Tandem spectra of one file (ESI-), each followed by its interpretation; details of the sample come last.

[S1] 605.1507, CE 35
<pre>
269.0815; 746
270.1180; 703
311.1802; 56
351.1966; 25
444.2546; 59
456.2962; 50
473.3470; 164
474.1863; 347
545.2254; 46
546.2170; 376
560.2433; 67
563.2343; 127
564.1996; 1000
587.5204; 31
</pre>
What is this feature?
Ion formula probably C28H29O15-. Some main peaks are unassigned, so the spectrum may be mixed. Retention 75.0 min.

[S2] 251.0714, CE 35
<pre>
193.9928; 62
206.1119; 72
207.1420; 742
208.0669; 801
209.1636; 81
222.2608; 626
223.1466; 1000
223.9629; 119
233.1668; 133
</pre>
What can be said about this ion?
Ion formula probably C16H11O3-. A better scan would help confirm this. Retention 75.0 min.

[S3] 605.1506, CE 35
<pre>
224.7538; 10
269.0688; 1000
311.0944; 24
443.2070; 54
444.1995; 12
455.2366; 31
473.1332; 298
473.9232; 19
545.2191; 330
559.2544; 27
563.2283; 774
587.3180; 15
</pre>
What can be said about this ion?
Ion formula probably C28H29O15-. A better scan would help confirm this. Retention 75.0 min.

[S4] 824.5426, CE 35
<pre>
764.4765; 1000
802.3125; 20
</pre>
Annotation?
Ion formula probably C45H79NO10P-. A better scan would help confirm this. Some main peaks are unassigned, so the spectrum may be mixed. Retention 75.1 min.

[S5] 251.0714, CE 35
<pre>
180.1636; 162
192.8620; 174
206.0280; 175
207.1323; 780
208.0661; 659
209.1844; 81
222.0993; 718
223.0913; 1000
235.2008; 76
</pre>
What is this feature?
Ion formula probably C16H11O3-. A better scan would help confirm this. Retention 75.1 min.

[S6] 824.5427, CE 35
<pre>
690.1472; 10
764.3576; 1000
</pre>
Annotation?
Ion formula probably C45H79NO10P-. A better scan would help confirm this. Some main peaks are unassigned, so the spectrum may be mixed. Retention 75.1 min.

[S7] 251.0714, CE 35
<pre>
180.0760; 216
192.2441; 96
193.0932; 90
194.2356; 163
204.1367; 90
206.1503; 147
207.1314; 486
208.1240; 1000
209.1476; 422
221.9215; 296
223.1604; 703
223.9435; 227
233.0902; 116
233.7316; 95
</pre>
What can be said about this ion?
Ion formula probably C16H11O3-. A better scan would help confirm this. Retention 75.2 min.

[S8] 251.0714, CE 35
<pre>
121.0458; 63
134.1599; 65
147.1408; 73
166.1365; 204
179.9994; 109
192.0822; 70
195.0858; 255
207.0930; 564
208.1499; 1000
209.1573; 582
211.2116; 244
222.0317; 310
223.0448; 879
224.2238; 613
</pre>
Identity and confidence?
Ion formula probably C16H11O3-. A better scan would help confirm this. Retention 75.2 min.

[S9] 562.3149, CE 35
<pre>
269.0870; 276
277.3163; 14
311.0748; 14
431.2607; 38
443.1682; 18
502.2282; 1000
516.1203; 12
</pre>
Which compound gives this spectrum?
Ion formula probably C27H49NO9P-. Some main peaks are unassigned, so the spectrum may be mixed. Retention 75.2 min.

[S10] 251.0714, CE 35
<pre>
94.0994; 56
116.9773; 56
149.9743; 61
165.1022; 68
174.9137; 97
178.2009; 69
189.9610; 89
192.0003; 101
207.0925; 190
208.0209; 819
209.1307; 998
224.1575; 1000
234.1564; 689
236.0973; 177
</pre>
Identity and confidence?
Ion formula probably C16H11O3-. A better scan would help confirm this. Retention 75.2 min.

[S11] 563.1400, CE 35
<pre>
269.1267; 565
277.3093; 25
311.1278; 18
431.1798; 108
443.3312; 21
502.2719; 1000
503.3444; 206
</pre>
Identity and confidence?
Ion formula probably C26H27O14-. A better scan would help confirm this. Some main peaks are unassigned, so the spectrum may be mixed. The spectrum may be mixed. Retention 75.3 min.

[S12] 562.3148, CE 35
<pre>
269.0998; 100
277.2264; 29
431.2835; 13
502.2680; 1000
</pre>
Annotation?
A weak lead: LPC 18:3, C26H48NO7P, [M+HCOO]-. A better scan would help confirm this. Retention 75.3 min.
Fragment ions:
- 502.2680 = C25H43O8P-•

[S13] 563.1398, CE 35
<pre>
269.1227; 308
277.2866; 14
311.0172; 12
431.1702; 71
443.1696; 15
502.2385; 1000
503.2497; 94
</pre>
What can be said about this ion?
Ion formula probably C26H27O14-. A better scan would help confirm this. Some main peaks are unassigned, so the spectrum may be mixed. The spectrum may be mixed. Retention 75.3 min.

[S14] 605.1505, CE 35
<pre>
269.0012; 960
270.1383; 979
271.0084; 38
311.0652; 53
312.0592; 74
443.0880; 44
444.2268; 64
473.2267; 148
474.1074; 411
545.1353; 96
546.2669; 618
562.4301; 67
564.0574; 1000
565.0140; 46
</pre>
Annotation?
Ion formula probably C28H29O15-. A better scan would help confirm this. Some main peaks are unassigned, so the spectrum may be mixed. Retention 75.3 min.

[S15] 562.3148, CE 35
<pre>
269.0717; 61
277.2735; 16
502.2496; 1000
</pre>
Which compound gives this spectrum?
Ion formula probably C27H49NO9P-. A better scan would help confirm this. Some main peaks are unassigned, so the spectrum may be mixed. Retention 75.3 min.

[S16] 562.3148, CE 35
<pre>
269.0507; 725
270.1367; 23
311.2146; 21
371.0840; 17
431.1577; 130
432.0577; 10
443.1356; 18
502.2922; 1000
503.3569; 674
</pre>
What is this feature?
Ion formula probably C27H49NO9P-. Retention 75.3 min.

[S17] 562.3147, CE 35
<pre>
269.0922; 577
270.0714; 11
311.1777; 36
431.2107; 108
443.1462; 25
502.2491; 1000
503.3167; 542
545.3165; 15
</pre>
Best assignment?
Ion formula probably C27H49NO9P-. A better scan would help confirm this. Retention 75.4 min.

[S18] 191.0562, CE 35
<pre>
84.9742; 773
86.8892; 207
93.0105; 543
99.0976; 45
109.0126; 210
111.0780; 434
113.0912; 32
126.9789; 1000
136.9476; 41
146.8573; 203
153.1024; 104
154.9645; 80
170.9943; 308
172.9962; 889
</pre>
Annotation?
Ion formula probably C7H11O6-. A better scan would help confirm this. Some main peaks are unassigned, so the spectrum may be mixed. Retention 75.5 min.

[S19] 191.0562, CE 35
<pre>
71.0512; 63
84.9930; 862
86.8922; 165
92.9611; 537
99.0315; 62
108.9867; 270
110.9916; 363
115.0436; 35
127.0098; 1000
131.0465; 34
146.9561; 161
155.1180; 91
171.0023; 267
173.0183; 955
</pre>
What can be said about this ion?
Ion formula probably C7H11O6-. Some main peaks are unassigned, so the spectrum may be mixed. Retention 75.5 min.

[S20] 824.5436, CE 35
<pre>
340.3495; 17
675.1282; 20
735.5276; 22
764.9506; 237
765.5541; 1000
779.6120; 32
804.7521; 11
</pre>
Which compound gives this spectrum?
Ion formula probably C45H79NO10P-. Retention 75.5 min.

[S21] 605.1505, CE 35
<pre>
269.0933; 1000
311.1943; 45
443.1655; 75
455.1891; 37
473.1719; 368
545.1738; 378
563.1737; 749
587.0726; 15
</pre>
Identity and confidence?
Ion formula probably C28H29O15-. A better scan would help confirm this. Some main peaks are unassigned, so the spectrum may be mixed. Retention 75.6 min.

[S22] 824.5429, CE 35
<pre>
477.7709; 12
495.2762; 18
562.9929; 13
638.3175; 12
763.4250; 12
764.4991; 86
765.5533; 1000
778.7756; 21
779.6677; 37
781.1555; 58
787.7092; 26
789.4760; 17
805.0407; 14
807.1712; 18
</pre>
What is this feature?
Ion formula probably C45H79NO10P-. A better scan would help confirm this. Retention 75.6 min.

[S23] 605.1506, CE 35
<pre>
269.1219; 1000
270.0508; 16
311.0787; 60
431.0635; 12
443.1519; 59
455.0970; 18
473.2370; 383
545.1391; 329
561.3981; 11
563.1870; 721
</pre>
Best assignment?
Ion formula probably C28H29O15-. A better scan would help confirm this. Some main peaks are unassigned, so the spectrum may be mixed. Retention 75.6 min.

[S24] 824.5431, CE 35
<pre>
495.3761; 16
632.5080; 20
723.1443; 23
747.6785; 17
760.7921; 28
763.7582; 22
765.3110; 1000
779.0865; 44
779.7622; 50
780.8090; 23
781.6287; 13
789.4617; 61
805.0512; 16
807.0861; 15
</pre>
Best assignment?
Ion formula probably C45H79NO10P-. A better scan would help confirm this. Some main peaks are unassigned, so the spectrum may be mixed. Retention 75.6 min.

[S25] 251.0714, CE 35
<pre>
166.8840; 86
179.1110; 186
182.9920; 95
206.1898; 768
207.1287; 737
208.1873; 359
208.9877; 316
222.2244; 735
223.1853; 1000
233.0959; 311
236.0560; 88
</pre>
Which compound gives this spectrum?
Ion formula probably C16H11O3-. Retention 75.7 min.

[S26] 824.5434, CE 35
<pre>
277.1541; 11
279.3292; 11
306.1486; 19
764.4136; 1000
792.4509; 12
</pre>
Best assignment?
Ion formula probably C45H79NO10P-. A better scan would help confirm this. Some main peaks are unassigned, so the spectrum may be mixed. Retention 75.8 min.

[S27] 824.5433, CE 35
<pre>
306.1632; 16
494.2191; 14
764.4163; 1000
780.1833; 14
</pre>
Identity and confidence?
Ion formula probably C45H79NO10P-. A better scan would help confirm this. Some main peaks are unassigned, so the spectrum may be mixed. Retention 75.8 min.

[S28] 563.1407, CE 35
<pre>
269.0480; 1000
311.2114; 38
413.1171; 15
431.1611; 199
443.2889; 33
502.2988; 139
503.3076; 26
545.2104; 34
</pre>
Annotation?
Ion formula probably C26H27O14-. A better scan would help confirm this. Retention 75.9 min.

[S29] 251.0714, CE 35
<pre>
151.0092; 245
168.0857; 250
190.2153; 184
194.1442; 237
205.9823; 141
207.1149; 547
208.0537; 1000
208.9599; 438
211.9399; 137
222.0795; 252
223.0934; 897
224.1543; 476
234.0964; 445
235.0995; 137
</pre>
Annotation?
Ion formula probably C16H11O3-. Some main peaks are unassigned, so the spectrum may be mixed. Retention 75.9 min.

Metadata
Listed for the study as a whole: Petroselinum crispum, blank sample
Acquired on: LTQ-FT (Thermo Fisher Scientific)
Sample: treatment: greenhouse grown; cultivar: Paramount; organism: Petroselinum crispum; tissue: shoot
Data set: LC-MS analysis of parsley
Accession: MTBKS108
